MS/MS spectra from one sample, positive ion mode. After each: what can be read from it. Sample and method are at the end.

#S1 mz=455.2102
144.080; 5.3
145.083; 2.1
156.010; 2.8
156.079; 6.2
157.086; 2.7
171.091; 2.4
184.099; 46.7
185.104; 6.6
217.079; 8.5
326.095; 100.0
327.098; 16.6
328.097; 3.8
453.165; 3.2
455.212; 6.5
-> Ranked ion formulas (unconfirmed): C24H31N4O3S+ 0.11. Eluted at 9.2 min.

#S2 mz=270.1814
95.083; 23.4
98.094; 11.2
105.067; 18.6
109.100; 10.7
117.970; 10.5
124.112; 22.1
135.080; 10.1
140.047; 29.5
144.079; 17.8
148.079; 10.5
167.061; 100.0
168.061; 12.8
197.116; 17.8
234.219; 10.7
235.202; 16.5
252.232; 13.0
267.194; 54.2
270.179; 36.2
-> Fragments with one fitting formula: 124.112 C8H14N+, 98.094 C6H12N+. Eluted at 9.2 min.

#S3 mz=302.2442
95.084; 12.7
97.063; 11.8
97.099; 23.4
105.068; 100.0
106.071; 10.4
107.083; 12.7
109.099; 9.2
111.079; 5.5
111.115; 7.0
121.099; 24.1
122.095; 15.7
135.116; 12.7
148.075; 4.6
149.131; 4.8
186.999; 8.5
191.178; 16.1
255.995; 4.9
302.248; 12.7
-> Composition C20H32NO+; not identified further. Likely class: Fatty Acyls. A better scan would help confirm this. Eluted at 9.4 min.
Peak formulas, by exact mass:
95.084 = C7H11+
97.063 = C6H9O+
97.099 = C7H13+
105.068 = C8H9+ (C12H23NO lost)
107.083 = C8H11+ (C12H21NO lost)
109.099 = C8H13+ (C12H19NO lost)
111.079 = C7H11O+ (C13H21N lost)
111.115 = C8H15+ (C12H17NO lost)
121.099 = C9H13+ (C11H19NO lost)
122.095 = C8H12N+ (C12H20O lost)
135.116 = C10H15+ (C10H17NO lost)
148.075 = C9H10NO+ (C11H22 lost)
149.131 = C11H17+ (C9H15NO lost)
191.178 = C14H23+ (C6H9NO lost)
302.248 = C20H32NO+ (precursor)

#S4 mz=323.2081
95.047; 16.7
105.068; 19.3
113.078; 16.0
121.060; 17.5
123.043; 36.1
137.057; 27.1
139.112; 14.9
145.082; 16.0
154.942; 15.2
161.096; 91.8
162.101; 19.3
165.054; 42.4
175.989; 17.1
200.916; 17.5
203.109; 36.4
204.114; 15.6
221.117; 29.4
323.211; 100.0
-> Not annotated. Eluted at 9.6 min.

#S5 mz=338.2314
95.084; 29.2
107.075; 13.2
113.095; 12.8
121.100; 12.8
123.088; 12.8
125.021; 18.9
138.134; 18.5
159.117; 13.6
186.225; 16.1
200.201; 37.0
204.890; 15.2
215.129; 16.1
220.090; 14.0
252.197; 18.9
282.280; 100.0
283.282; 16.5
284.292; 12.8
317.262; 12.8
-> Best ion formula, uncertain: C19H32NO4+. Some main peaks are unassigned, so the spectrum may be mixed. Eluted at 9.6 min.

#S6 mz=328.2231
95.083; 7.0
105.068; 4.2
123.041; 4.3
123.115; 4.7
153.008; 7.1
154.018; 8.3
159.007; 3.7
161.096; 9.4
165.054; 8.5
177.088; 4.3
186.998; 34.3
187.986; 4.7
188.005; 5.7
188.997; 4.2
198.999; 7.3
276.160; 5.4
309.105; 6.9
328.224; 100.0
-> Composition C19H31NNaO2+; not identified further. This ion alone may not settle the call. Eluted at 9.6 min.

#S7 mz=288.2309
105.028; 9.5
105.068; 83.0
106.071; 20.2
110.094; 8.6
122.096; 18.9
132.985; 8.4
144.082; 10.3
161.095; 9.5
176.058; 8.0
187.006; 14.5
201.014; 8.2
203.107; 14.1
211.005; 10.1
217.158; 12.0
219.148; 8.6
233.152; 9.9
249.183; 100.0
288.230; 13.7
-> Best ion formula, uncertain: C19H30NO+. Some main peaks are unassigned, so the spectrum may be mixed. Eluted at 9.6 min.

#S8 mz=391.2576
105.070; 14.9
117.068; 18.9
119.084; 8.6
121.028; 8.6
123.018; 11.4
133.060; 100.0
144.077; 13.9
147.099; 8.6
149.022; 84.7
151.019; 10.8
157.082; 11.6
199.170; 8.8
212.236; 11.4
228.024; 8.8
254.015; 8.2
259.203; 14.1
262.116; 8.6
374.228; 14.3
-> Best ion formula, uncertain: C22H35N2O4+. Eluted at 9.7 min.
Possible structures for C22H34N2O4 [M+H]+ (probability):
NC(=O)CC(NC(=O)CCCCCCCCCCCc1ccccc1)C(=O)O (in silico) (0.12)
not listed (0.88)
Peak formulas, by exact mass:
105.070 = C8H9+
117.068 = C9H9+
119.084 = C9H11+
121.028 = C7H5O2+
123.018 = C5H3N2O2+
133.060 = C4H9N2O3+
147.099 = C7H15O3+
149.022 = C8H5O3+
199.170 = C12H23O2+ (C10H12N2O2 lost)
212.236 = C14H30N+ (C8H5NO4 lost)
259.203 = C18H27O+ (C4H8N2O3 lost)
374.228 = C22H32NO4+ (NH3 lost)

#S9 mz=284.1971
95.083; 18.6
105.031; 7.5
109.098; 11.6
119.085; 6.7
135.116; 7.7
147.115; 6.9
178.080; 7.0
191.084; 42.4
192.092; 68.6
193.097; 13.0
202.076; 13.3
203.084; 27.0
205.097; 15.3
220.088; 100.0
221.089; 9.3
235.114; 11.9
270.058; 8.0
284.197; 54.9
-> Best ion formula, uncertain: C17H27NNaO+. This ion alone may not settle the call. Some main peaks are unassigned, so the spectrum may be mixed. Eluted at 9.8 min.

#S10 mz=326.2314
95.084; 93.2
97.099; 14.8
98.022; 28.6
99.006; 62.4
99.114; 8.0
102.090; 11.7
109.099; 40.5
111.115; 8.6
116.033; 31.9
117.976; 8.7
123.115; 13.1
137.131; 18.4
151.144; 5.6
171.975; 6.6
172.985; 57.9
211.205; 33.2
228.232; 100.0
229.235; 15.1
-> C18H32NO4+; most likely C18H31NO4 as [M+H]+. No structure assigned. Eluted at 9.8 min.
Possible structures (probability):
CCCCCCCCCCCCCC(=O)NC(=O)C=CC(=O)O as [M+H]+ (in silico) (0.08)
N-Myristoyl Aspartic acid, CCCCCCCCCCCCCC(=O)NC(CC(=O)O)C(=O)O as [M+H-H2O]+ (0.03)
not listed (0.89)
Peak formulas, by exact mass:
95.084 = C7H11+
97.099 = C7H13+
98.022 = C4H4NO2+
99.006 = C4H3O3+
99.114 = C7H15+
102.090 = C5H12NO+
109.099 = C8H13+
111.115 = C8H15+
116.033 = C4H6NO3+
123.115 = C9H15+
137.131 = C10H17+ (C8H15NO4 lost)
211.205 = C14H27O+ (C4H5NO3 lost)
228.232 = C14H30NO+ (C4H2O3 lost)

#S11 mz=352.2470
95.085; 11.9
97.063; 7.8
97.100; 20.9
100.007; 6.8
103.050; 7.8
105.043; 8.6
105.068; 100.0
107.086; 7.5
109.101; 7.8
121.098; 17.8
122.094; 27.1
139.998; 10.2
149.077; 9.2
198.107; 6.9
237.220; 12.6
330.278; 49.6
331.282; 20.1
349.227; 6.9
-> Best ion formula, uncertain: C20H34NO4+. Eluted at 10.2 min.
Peak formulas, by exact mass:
95.085 = C7H11+
97.063 = C6H9O+
97.100 = C7H13+
105.068 = C8H9+
107.086 = C8H11+
109.101 = C8H13+
122.094 = C8H12N+
237.220 = C16H29O+ (C4H5NO3 lost)

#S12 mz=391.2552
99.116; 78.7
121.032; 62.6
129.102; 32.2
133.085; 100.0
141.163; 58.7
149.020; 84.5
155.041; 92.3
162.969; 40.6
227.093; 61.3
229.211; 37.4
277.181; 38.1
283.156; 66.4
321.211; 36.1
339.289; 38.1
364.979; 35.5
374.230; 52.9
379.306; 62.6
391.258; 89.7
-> Best ion formula, uncertain: C20H36N2NaO4+. This ion alone may not settle the call. Eluted at 10.2 min.
Peak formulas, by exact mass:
99.116 = C7H15+
129.102 = C6H13N2O+
141.163 = C10H21+
155.041 = C4H8N2NaO3+
374.230 = C20H33NNaO4+ (NH3 lost)

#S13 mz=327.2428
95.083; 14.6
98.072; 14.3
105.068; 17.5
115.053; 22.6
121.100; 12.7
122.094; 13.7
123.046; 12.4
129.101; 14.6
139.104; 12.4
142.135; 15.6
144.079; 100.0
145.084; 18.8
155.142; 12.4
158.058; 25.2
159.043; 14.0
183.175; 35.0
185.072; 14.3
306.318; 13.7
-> C21H31N2O+; most likely C21H30N2O as [M+H]+. No structure assigned. A better scan would help confirm this. Eluted at 10.3 min.
Peak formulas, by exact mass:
105.068 = C8H9+
115.053 = C9H7+
121.100 = C9H13+
122.094 = C8H12N+
129.101 = C6H13N2O+ (C15H18 lost)
144.079 = C10H10N+ (C11H21NO lost)
155.142 = C10H19O+ (C11H12N2 lost)
158.058 = C10H8NO+ (C11H23N lost)

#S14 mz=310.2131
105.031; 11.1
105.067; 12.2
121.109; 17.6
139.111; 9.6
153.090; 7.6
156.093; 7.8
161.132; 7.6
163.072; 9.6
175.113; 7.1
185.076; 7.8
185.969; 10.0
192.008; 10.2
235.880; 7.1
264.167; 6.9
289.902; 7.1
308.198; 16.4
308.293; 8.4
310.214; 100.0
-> Composition C19H29NNaO+; not identified further. This ion alone may not settle the call. Eluted at 10.6 min.

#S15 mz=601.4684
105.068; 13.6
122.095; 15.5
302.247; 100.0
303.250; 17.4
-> C38H62N2NaO2+; most likely C19H31NO as [2M+Na]+. No structure assigned. This ion alone may not settle the call. Eluted at 11.1 min.
Peak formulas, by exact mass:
122.095 = C8H12N+
302.247 = C20H32NO+

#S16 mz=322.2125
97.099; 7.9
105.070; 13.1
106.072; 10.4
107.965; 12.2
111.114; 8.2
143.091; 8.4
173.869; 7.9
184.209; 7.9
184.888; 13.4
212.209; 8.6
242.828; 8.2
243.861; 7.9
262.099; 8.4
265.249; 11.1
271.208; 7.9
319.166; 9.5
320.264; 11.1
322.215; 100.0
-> Best ion formula, uncertain: C20H29NNaO+. This ion alone may not settle the call. Eluted at 11.2 min.

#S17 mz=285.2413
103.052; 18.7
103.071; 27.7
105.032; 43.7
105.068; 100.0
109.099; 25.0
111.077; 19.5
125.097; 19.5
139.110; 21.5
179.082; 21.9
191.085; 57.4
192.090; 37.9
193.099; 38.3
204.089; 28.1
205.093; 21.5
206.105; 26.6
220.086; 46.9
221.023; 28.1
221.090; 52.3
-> Best ion formula, uncertain: C17H33O3+. A better scan would help confirm this. Eluted at 11.4 min.

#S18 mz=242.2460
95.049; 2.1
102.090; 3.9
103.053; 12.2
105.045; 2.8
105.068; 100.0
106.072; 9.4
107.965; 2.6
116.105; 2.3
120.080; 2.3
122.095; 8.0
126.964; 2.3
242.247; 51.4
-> Ranked ion formulas (unconfirmed): C15H32NO+ 0.67. Top candidate: [M+H]+ of C15H31NO. Eluted at 11.4 min.

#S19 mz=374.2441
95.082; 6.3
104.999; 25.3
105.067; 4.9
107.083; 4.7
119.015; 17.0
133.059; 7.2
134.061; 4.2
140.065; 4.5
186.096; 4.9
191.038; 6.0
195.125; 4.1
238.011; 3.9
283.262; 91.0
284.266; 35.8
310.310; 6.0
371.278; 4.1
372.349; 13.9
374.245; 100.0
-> Composition C24H33NNaO+; not identified further. This ion alone may not settle the call. Some main peaks are unassigned, so the spectrum may be mixed. Eluted at 11.4 min.

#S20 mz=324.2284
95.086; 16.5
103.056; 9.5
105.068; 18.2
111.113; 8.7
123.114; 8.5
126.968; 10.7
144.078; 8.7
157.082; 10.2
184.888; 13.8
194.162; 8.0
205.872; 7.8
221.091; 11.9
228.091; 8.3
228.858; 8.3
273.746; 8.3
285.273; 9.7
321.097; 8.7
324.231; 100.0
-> Fragments with one fitting formula: 95.086 C7H11+. Eluted at 11.5 min.

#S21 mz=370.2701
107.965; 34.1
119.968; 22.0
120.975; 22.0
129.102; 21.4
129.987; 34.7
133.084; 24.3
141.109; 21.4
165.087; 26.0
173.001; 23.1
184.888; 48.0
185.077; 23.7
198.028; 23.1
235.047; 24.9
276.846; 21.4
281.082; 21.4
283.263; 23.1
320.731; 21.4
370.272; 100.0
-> Composition C22H37NNaO2+; not identified further. This ion alone may not settle the call. Some main peaks are unassigned, so the spectrum may be mixed. Eluted at 11.6 min.

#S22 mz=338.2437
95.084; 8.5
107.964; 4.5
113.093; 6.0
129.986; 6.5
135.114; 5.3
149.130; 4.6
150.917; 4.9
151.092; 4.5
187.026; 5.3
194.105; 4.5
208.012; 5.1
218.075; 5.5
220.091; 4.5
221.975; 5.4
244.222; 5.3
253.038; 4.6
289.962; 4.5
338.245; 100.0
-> Composition C21H33NNaO+; not identified further. This ion alone may not settle the call. Eluted at 11.6 min.

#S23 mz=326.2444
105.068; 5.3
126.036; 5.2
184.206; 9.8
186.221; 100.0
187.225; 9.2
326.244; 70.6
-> Tentatively Phenylethylamide 303.3, CCCCCCCCCCCC(=O)NCCc1ccccc1 or a related isomer (C20H33NO, [M+Na]+). Likely class: Fatty Acyls. This ion alone may not settle the call. Eluted at 11.7 min.
Peak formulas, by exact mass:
105.068 = C8H9+
184.206 = C12H26N+ (C8H7NaO lost)
186.221 = C12H28N+ (C8H5NaO lost)
326.244 = C20H33NNaO+ (precursor)

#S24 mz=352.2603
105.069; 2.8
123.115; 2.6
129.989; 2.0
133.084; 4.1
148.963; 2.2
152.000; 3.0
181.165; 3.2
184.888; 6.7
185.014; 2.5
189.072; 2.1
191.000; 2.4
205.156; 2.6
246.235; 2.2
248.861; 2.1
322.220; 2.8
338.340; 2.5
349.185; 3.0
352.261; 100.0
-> Composition C22H35NNaO+; not identified further. This ion alone may not settle the call. Eluted at 12.0 min.

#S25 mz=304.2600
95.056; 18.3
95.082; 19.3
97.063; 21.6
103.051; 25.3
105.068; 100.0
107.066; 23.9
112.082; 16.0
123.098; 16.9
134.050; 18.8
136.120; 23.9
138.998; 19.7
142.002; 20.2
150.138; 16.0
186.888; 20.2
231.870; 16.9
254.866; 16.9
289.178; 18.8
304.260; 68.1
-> Composition C18H35NNaO+; not identified further. This ion alone may not settle the call. Eluted at 12.4 min.

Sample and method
Species: Xenorhabdus
Instrument: impact
Preparation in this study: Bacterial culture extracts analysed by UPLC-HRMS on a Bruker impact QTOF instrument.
Project: Xenorhabdus Photorhabdus GoetheUni
MassIVE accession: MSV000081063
